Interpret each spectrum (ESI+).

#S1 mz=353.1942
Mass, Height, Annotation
67.0547, 324, C5H7+
69.0703, 269, C5H9+
71.0859, 269, C5H11+
79.0545, 215, C6H7+
81.0701, 572, C6H9+
83.0858, 269, C6H11+
93.0701, 638, C7H9+
95.0856, 512, C7H11+
97.1014, 192, C7H13+
99.0439, 237, C5H7O2+
99.0805, 259, C6H11O+
107.0856, 453, C8H11+
109.1013, 376, C8H13+
111.0804, 228, C7H11O+
119.0857, 331, C9H11+
121.1014, 394, 
123.0804, 198, 
125.0963, 196, 
131.0860, 174, C10H11+
133.1011, 206, 
135.0804, 179, 
135.1172, 277, C10H15+
145.1014, 186, C11H13+
147.1174, 252, C11H15+
165.0914, 428, C10H13O2+
167.1069, 185, C10H15O2+
186.0074, 461, 
195.0128, 1844, 
204.0182, 172, 
209.0283, 319, 
214.0388, 341, 
223.0444, 1136, 
251.0759, 625, 
261.2211, 195, 
289.1802, 271, 
353.1942, 10000, C17H30NaO6+ precursor
Annotation: C17H30NaO6+; most likely C17H30O6 as [M+Na]+. No structure assigned. Another ion of the same compound would help confirm this. RT = 264 s

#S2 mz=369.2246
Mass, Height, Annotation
55.0548, 1749, C4H7+
57.0704, 10000, C4H9+
59.0497, 385, 
67.0547, 1962, C5H7+
69.0339, 554, C4H5O+
69.0703, 771, C5H9+
71.0496, 314, 
71.0860, 372, 
79.0545, 833, C6H7+
81.0701, 1371, C6H9+
83.0494, 368, 
83.0858, 2964, C6H11+
85.0651, 316, 
91.0543, 828, C7H7+
93.0700, 4055, C7H9+
95.0493, 379, 
95.0856, 928, C7H11+
97.1013, 7822, C7H13+
105.0698, 396, 
107.0856, 2163, C8H11+
109.1013, 2651, C8H13+
111.0805, 1239, C7H11O+
119.0855, 317, 
121.1014, 508, 
123.0805, 549, 
125.0962, 9521, 
126.0998, 345, 
127.1119, 5005, C8H15O+
133.1015, 361, 
135.0806, 814, 
143.1070, 787, C8H15O2+
147.1169, 314, 
153.0914, 843, C9H13O2+
171.1020, 1213, C9H15O3+
189.1123, 6060, C9H17O4+
227.1280, 2229, C12H19O4+
Annotation: Ion formula probably C20H33O6+. This scan alone may not settle the call. RT = 298 s

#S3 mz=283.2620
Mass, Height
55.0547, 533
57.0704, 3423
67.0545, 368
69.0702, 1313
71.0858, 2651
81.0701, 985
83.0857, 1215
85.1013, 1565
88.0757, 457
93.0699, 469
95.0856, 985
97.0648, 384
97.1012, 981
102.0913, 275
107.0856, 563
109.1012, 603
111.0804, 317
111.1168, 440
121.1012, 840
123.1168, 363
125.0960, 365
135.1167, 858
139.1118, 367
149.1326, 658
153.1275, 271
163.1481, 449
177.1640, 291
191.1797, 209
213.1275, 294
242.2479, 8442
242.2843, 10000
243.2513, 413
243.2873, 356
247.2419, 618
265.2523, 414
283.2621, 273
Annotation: Ion formula probably C18H35O2+. Much of the strong signal is not assigned to this ion. RT = 333 s

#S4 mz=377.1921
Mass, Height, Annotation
71.0494, 591, C4H7O+
81.0701, 684, C6H9+
85.0651, 612, C5H9O+
93.0701, 806, C7H9+
95.0856, 1155, C7H11+
99.0440, 578, C5H7O2+
99.0805, 667, C6H11O+
105.0698, 494, C8H9+
107.0856, 1179, C8H11+
109.0648, 687, C7H9O+
109.1013, 624, C8H13+
119.0858, 651, C9H11+
121.1013, 832, 
123.0806, 819, 
125.0960, 1495, 
127.0754, 611, C7H11O2+
127.1119, 1195, C8H15O+
131.0856, 477, C10H11+
133.1013, 908, 
135.0806, 538, 
137.0963, 586, C9H13O+
147.1169, 746, C11H15+
149.0964, 808, C10H13O+
151.1121, 510, C10H15O+
155.1065, 1407, C9H15O2+
163.1123, 470, C11H15O+
165.1278, 506, C11H17O+
167.1069, 787, C10H15O2+
173.1322, 576, C13H17+
183.1019, 687, C10H15O3+
189.0889, 1299, C10H14NaO2+
191.1430, 493, C13H19O+
209.1535, 554, C13H21O2+
211.0943, 2449, C9H16NaO4+
341.1966, 642, C18H29O6+
377.1924, 10000, C19H30NaO6+ precursor
Annotation: Ion formula probably C19H30NaO6+. Another ion of the same compound would help confirm this. RT = 261 s

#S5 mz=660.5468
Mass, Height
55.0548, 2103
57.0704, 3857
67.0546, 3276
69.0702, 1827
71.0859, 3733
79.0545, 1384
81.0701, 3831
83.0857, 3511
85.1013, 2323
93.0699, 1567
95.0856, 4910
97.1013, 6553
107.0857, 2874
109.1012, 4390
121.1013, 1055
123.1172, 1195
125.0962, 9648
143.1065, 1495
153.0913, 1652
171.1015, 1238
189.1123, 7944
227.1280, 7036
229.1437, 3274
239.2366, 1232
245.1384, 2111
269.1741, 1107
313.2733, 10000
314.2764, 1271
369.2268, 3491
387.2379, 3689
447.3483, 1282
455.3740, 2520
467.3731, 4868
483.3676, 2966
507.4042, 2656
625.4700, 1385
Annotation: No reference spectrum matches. Formula: undetermined. Fragments with one fitting formula: 123.1172 C9H15+, 109.1012 C8H13+, 107.0857 C8H11+, 97.1013 C7H13+, 95.0856 C7H11+, 93.0699 C7H9+, 85.1013 C6H13+, 83.0857 C6H11+, 81.0701 C6H9+, 79.0545 C6H7+, 71.0859 C5H11+, 69.0702 C5H9+, 67.0546 C5H7+, 57.0704 C4H9+, 55.0548 C4H7+. RT = 356 s

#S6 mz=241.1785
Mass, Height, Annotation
55.0548, 1038, C4H7+
57.0704, 2778, C4H9+
67.0547, 1251, C5H7+
69.0702, 1832, C5H9+
71.0859, 8916, C5H11+
79.0544, 1272, C6H7+
81.0701, 2205, C6H9+
83.0858, 1505, C6H11+
85.1013, 1199, C6H13+
93.0699, 2164, C7H9+
95.0855, 3396, C7H11+
97.0649, 2012, C6H9O+
97.1012, 1086, C7H13+
99.0443, 2189, C5H7O2+
99.0806, 10000, C6H11O+
107.0858, 3381, C8H11+
109.0648, 1587, C7H9O+
109.1013, 1536, C8H13+
113.0961, 992, C7H13O+
119.0856, 1074, C9H11+
121.1013, 2976, 
123.0804, 1273, 
125.0964, 1129, 
127.0756, 940, C7H11O2+
131.0857, 903, C10H11+
135.0804, 1221, 
135.1169, 995, C10H15+
139.1118, 1021, C9H15O+
149.0965, 969, 
153.0912, 924, C9H13O2+
163.1118, 1003, C11H15O+
187.1488, 1315, C14H19+
205.1587, 3486, C14H21O+
223.1330, 1084, 
223.1694, 5625, C14H23O2+
241.1784, 7329, C14H25O3+ precursor
Annotation: Tentatively the lipid FA 14:2;O (C14H24O3, [M+H]+). RT = 283 s

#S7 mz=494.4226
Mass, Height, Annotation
57.0705, 2254, C4H9+
69.0702, 3656, C5H9+
71.0496, 1908, C4H7O+
81.0701, 10000, C6H9+
83.0857, 3094, C6H11+
89.0598, 2034, 
93.0701, 3471, C7H9+
95.0856, 7525, C7H11+
97.0651, 1820, C6H9O+
105.0699, 2214, C8H9+
107.0856, 4290, C8H11+
109.1013, 6947, C8H13+
111.0809, 1533, C7H11O+
119.0857, 2345, C9H11+
121.1012, 4288, 
123.1170, 2958, C9H15+
125.0961, 2521, 
127.1118, 5222, C8H15O+
133.1011, 2745, 
135.1170, 3420, C10H15+
137.1325, 2697, C10H17+
147.1169, 3337, C11H15+
149.1327, 4648, C11H17+
155.1067, 2500, C9H15O2+
159.1170, 2410, C12H15+
161.1326, 1980, C12H17+
163.1119, 2604, C11H15O+
165.1275, 4667, C11H17O+
177.1640, 1756, C13H21+
189.1640, 1722, C14H21+
193.1589, 1735, C13H21O+
203.1798, 2438, C15H23+
249.1854, 2798, C16H25O2+
270.3158, 1907, C18H40N+
441.3737, 2096, C30H49O2+
447.3470, 1888, 
Annotation: Ion formula probably C30H56NO4+. RT = 354 s.
Structure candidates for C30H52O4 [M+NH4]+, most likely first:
  0.08 CC(C)=CCCC(C)=CCCC(C)=CCCC(O)C1(C)CCC(C2(C)CCC(C(C)(C)O)O2)O1
  0.07 CC(C)=CCCC(C)=CCCC(C)(O)C1CCC(C2(C)CCC(C(C)(O)CCC=C(C)C)O2)O1
  0.85 something else

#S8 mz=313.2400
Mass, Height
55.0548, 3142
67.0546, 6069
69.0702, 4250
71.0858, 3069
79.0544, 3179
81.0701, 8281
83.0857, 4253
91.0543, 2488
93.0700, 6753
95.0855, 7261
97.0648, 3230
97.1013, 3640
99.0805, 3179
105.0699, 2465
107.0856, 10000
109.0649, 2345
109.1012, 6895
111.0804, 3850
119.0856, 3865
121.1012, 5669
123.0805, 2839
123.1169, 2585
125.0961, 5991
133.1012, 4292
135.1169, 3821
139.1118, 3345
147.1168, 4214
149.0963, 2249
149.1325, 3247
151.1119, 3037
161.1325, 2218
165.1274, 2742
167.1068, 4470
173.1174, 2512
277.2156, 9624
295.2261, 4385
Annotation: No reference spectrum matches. Formula: undetermined. Fragments with one fitting formula: 149.1325 C11H17+, 135.1169 C10H15+, 123.1169 C9H15+, 109.1012 C8H13+, 107.0856 C8H11+, 105.0699 C8H9+, 97.1013 C7H13+, 95.0855 C7H11+, 93.0700 C7H9+, 91.0543 C7H7+, 83.0857 C6H11+, 81.0701 C6H9+, 79.0544 C6H7+, 71.0858 C5H11+, 69.0702 C5H9+, 67.0546 C5H7+, 55.0548 C4H7+. RT = 225 s

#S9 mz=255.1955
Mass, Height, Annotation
55.0548, 1100, C4H7+
57.0705, 2476, C4H9+
67.0547, 1526, C5H7+
69.0703, 1996, C5H9+
71.0495, 762, C4H7O+
71.0859, 2446, C5H11+
79.0545, 1432, C6H7+
81.0701, 3164, C6H9+
83.0858, 1702, C6H11+
85.0648, 765, C5H9O+
85.1014, 922, C6H13+
93.0700, 2688, C7H9+
95.0856, 4143, C7H11+
97.0650, 2109, C6H9O+
99.0441, 831, C5H7O2+
99.0805, 897, C6H11O+
105.0699, 909, C8H9+
107.0857, 3665, C8H11+
109.1014, 2710, C8H13+
113.0963, 948, C7H13O+
119.0855, 1321, C9H11+
121.1013, 3228, 
123.1168, 1177, C9H15+
125.0964, 2037, 
135.1169, 5786, C10H15+
137.0966, 882, C9H13O+
141.1279, 1076, C9H17O+
145.1013, 2422, 
161.1329, 936, C12H17+
163.1120, 7183, 
181.1225, 1489, C11H17O2+
191.1793, 1523, C14H23+
201.1638, 1659, C15H21+
219.1742, 1581, C15H23O+
227.1281, 10000, 
237.1851, 4192, C15H25O2+
Annotation: Ion formula C15H27O3+; adduct and structure open. RT = 278 s

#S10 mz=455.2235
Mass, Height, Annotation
55.0548, 102, C4H7+
57.0341, 55, 
67.0546, 81, 
71.0495, 88, 
81.0702, 125, C6H9+
83.0856, 164, C6H11+
89.0602, 97, 
93.0702, 79, 
95.0856, 95, 
97.1013, 479, C7H13+
107.0856, 176, C8H11+
109.0649, 63, 
109.1012, 78, 
111.0805, 72, 
119.0858, 67, 
121.1014, 61, 
123.0806, 80, 
125.0962, 834, 
133.1015, 62, 
135.0805, 104, 
143.1067, 74, 
147.0806, 64, 
149.0967, 55, 
153.0910, 107, C9H13O2+
155.1431, 101, C10H19O+
165.0912, 84, 
171.1021, 173, C9H15O3+
189.1123, 745, C9H17O4+
211.0944, 2500, C9H16NaO4+
212.0968, 88, 
227.1275, 100, 
245.1384, 568, C12H21O5+
267.1203, 1930, C12H20NaO5+
268.1234, 68, 
447.3471, 54, 
455.2251, 10000, C21H36NaO9+ precursor
Annotation: Ion formula probably C21H36NaO9+. RT = 235 s

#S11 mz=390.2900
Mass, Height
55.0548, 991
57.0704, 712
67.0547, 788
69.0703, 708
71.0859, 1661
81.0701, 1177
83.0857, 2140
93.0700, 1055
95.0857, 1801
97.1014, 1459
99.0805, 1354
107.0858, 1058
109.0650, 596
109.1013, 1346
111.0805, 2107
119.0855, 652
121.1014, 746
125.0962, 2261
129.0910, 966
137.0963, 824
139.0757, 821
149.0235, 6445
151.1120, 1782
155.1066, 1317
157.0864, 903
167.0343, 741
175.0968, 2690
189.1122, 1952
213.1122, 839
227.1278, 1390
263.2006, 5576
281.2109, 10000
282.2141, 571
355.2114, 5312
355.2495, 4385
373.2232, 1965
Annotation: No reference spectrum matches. Formula: undetermined. Fragments with one fitting formula: 157.0864 C8H13O3+, 151.1120 C10H15O+, 137.0963 C9H13O+, 119.0855 C9H11+, 109.1013 C8H13+, 109.0650 C7H9O+, 107.0858 C8H11+, 97.1014 C7H13+, 95.0857 C7H11+, 93.0700 C7H9+, 83.0857 C6H11+, 81.0701 C6H9+, 71.0859 C5H11+, 69.0703 C5H9+, 67.0547 C5H7+, 57.0704 C4H9+, 55.0548 C4H7+. RT = 277 s

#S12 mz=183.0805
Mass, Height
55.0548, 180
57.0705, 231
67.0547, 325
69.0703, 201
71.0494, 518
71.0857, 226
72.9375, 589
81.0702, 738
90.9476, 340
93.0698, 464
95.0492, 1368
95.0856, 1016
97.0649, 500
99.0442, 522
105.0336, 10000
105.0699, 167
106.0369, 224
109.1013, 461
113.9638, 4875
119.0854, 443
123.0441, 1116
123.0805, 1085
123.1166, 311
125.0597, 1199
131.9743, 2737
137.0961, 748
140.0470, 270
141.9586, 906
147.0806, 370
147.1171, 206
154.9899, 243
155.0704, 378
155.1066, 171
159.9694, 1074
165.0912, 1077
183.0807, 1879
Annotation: Benzophenone, O=C(c1ccccc1)c1ccccc1; C13H10O, [M+H]+. No standard was run. RT = 288 s

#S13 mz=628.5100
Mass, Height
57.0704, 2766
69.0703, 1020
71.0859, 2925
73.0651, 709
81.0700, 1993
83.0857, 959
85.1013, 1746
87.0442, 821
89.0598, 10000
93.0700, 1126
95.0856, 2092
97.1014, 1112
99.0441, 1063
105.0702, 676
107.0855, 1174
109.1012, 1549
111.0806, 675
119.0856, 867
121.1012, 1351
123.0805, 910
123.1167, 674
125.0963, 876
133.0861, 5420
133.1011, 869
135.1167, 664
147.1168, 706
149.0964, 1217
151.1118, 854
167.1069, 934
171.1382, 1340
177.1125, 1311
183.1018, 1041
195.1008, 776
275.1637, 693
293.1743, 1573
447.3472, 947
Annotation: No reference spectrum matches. Formula: undetermined. Fragments with one fitting formula: 149.0964 C10H13O+, 147.1168 C11H15+, 135.1167 C10H15+, 123.1167 C9H15+, 119.0856 C9H11+, 109.1012 C8H13+, 107.0855 C8H11+, 105.0702 C8H9+, 97.1014 C7H13+, 95.0856 C7H11+, 93.0700 C7H9+, 89.0598 C4H9O2+, 87.0442 C4H7O2+, 85.1013 C6H13+, 83.0857 C6H11+, 81.0700 C6H9+, 73.0651 C4H9O+, 71.0859 C5H11+, 69.0703 C5H9+, 57.0704 C4H9+. RT = 341 s

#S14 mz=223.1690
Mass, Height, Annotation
57.0704, 2742, C4H9+
67.0546, 2722, C5H7+
69.0339, 3628, C4H5O+
71.0495, 3252, C4H7O+
81.0338, 3860, C5H5O+
81.0701, 5088, C6H9+
83.0493, 2883, C5H7O+
85.0650, 5464, C5H9O+
93.0700, 4521, C7H9+
95.0493, 4148, C6H7O+
95.0856, 8091, C7H11+
99.0442, 7227, C5H7O2+
107.0857, 6479, C8H11+
109.0649, 4319, C7H9O+
109.1013, 5669, C8H13+
113.9638, 5420, 
119.0855, 2847, C9H11+
121.0649, 3113, C8H9O+
121.1012, 8652, 
123.0805, 3342, 
125.0962, 5879, 
134.0964, 9263, 
137.0962, 3916, C9H13O+
141.9586, 3931, 
143.1067, 7939, C8H15O2+
145.1012, 3062, C11H13+
149.0964, 3110, C10H13O+
155.9747, 3186, 
159.1167, 3027, C12H15+
159.9693, 4790, 
163.1119, 4148, C11H15O+
165.1274, 6504, C11H17O+
192.0905, 3225, 
200.9725, 2678, 
205.1223, 5679, 
223.1691, 10000, C14H23O2+ precursor
Annotation: Ion formula probably C14H23O2+. RT = 220 s.
Structure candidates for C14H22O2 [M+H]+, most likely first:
  0.25 Rishitin, C=C(C)C1CCC2=C(C1)C(C)C(O)C(O)C2
  0.19 CC1CCC(O)(C(C)C)C2=CC(=O)CCC21
  0.07 CC(C)C1CCC(C)C2(O)CCC(=O)C=C12
  0.49 something else

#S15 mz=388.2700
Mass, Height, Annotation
67.0548, 2314, C5H7+
71.0496, 1925, C4H7O+
79.0544, 2035, C6H7+
81.0701, 4670, C6H9+
83.0858, 2334, C6H11+
85.0650, 2593, C5H9O+
93.0702, 3896, C7H9+
95.0857, 4341, C7H11+
97.0651, 1840, C6H9O+
97.1014, 2345, C7H13+
99.0444, 3286, C5H7O2+
107.0858, 4062, C8H11+
109.0650, 2054, C7H9O+
109.1014, 4307, C8H13+
111.0807, 3044, C7H11O+
113.0962, 1892, C7H13O+
119.0855, 2413, C9H11+
121.1013, 3186, 
123.0809, 3823, 
123.1172, 2428, C9H15+
125.0965, 4734, 
127.0756, 2214, C7H11O2+
127.1118, 2225, C8H15O+
133.1016, 1908, 
135.0807, 2361, 
147.1171, 2024, C11H15+
151.1124, 1887, C10H15O+
155.1067, 2166, C9H15O2+
163.1121, 2229, C11H15O+
165.0916, 3235, C10H13O2+
165.1278, 2063, C11H17O+
175.0734, 2034, 
183.1020, 10000, C10H15O3+
335.2229, 2059, C20H31O4+
353.2329, 4453, C20H33O5+
388.2709, 2307, C20H38NO6+ precursor
Annotation: C20H38NO6+; most likely C20H34O6 as [M+NH4]+. No structure assigned. RT = 239 s

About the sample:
Organism: Homo sapiens
Acquired on: Q Exactive
Extract: ethanol-water (9:1)
Method: C18 positive ESI, Q Exactive
Material: arm skin
Clinical group: healthy
Dataset: Amerindians UrbanizationGradient
Accession: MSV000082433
